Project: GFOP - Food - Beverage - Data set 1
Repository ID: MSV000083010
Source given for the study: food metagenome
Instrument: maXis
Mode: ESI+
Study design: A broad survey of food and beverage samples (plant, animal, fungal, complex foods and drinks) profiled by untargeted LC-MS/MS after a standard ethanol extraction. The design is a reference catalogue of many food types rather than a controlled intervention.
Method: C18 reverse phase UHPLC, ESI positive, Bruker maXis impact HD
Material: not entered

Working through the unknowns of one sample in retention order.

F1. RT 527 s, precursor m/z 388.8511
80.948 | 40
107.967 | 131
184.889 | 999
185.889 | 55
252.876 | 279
Reads as inorganic or metal-containing ion. (p = 0.80)

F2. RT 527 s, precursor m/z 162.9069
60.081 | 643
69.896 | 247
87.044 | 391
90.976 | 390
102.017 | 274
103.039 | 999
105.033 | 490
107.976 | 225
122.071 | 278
No annotation.

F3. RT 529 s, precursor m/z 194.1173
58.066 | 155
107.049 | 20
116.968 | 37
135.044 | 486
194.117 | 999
[M]+ of C11H16NO2; best candidate, uncertain: (4-carboxyphenyl)methyl-trimethylazanium, C[N+](C)(C)Cc1ccc(C(=O)O)cc1. (p = 0.57).
Annotated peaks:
  58.066 C3H8N+
  107.049 C7H7O+
  135.044 C8H7O2+
  194.117 C11H16NO2+ precursor
Chance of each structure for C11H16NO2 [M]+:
  (4-carboxyphenyl)methyl-trimethylazanium, C[N+](C)(C)Cc1ccc(C(=O)O)cc1, p=57%
  (3-carboxyphenyl)methyl-trimethylazanium, C[N+](C)(C)Cc1cccc(C(=O)O)c1, p=6%
  other, p=37%

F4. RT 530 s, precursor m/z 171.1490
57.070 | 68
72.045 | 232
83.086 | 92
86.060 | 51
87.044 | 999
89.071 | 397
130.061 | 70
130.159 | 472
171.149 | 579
C9H19N2O+; most likely C9H18N2O as [M+H]+. No structure assigned. Much of the strong signal is not assigned to this ion.

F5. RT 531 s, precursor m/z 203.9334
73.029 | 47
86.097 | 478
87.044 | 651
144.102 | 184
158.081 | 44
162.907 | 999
Not annotated.

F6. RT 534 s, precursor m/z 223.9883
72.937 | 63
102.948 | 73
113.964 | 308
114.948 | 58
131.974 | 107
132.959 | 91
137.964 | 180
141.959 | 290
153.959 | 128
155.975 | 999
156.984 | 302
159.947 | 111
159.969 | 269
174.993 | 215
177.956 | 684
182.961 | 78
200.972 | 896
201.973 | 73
Reads as inorganic or metal-containing ion. (p = 0.80)

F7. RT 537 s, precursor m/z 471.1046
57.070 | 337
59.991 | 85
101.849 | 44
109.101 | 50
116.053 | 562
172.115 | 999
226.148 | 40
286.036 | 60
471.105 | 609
Reads as aluminium adduct ion (AlC17H25O12Na+). (p = 0.61)

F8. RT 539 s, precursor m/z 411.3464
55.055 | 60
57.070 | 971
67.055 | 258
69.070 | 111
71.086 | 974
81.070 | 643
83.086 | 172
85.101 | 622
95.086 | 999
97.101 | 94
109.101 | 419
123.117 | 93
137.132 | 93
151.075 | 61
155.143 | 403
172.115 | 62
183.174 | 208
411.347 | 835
Best ion formula, uncertain: C25H47O4+.
Annotated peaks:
  55.055 C4H7+
  57.070 C4H9+
  67.055 C5H7+
  69.070 C5H9+
  71.086 C5H11+
  81.070 C6H9+
  83.086 C6H11+
  85.101 C6H13+
  95.086 C7H11+
  97.101 C7H13+
  109.101 C8H13+
  123.117 C9H15+
  137.132 C10H17+
  151.075 C9H11O2+
  155.143 C10H19O+
  183.174 C12H23O+
  411.347 C25H47O4+ precursor
